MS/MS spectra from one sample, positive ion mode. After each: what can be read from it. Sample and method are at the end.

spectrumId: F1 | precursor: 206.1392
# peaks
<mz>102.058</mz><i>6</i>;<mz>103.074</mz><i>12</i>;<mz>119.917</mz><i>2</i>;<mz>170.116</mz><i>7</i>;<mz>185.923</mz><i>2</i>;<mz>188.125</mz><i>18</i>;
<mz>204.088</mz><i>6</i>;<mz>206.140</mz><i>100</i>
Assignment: Composition C9H20NO4+; not identified further. This scan alone may not settle the call. tR 244 s.

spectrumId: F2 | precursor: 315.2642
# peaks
<mz>166.028</mz><i>2</i>;<mz>179.047</mz><i>2</i>;<mz>212.201</mz><i>100</i> [C13H26NO+];<mz>213.205</mz><i>15</i>;<mz>214.209</mz><i>2</i>;<mz>226.129</mz><i>2</i>;
<mz>295.957</mz><i>2</i>;<mz>315.263</mz><i>28</i> [C17H35N2O3+ precursor]
Assignment: Tentatively 2-[3-(decanoylamino)propyl-dimethylazaniumyl]acetate, CCCCCCCCCC(=O)NCCC[N+](C)(C)CC(=O)[O-] (C17H34N2O3, [M+H]+). tR 242 s.
Possible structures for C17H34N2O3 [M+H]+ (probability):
  2-[3-(decanoylamino)propyl-dimethylazaniumyl]acetate, CCCCCCCCCC(=O)NCCC[N+](C)(C)CC(=O)[O-] 0.52
  other 0.48

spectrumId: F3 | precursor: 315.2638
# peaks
<mz>212.201</mz><i>100</i> [C13H26NO+];<mz>213.205</mz><i>10</i>;<mz>315.264</mz><i>22</i> [C17H35N2O3+ precursor]
Assignment: Tentatively 2-[3-(decanoylamino)propyl-dimethylazaniumyl]acetate, CCCCCCCCCC(=O)NCCC[N+](C)(C)CC(=O)[O-] (C17H34N2O3, [M+H]+). tR 240 s.
Possible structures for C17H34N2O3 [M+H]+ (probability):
  2-[3-(decanoylamino)propyl-dimethylazaniumyl]acetate, CCCCCCCCCC(=O)NCCC[N+](C)(C)CC(=O)[O-] 0.54
  other 0.46

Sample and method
Species: Homo sapiens
MS platform: maXis
Preparation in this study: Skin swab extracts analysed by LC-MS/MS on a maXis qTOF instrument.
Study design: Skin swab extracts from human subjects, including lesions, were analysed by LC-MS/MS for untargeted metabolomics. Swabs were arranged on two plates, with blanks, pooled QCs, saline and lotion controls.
Material: skin swab extract
Study: skin swabs
Keywords: skin swabs, lesions
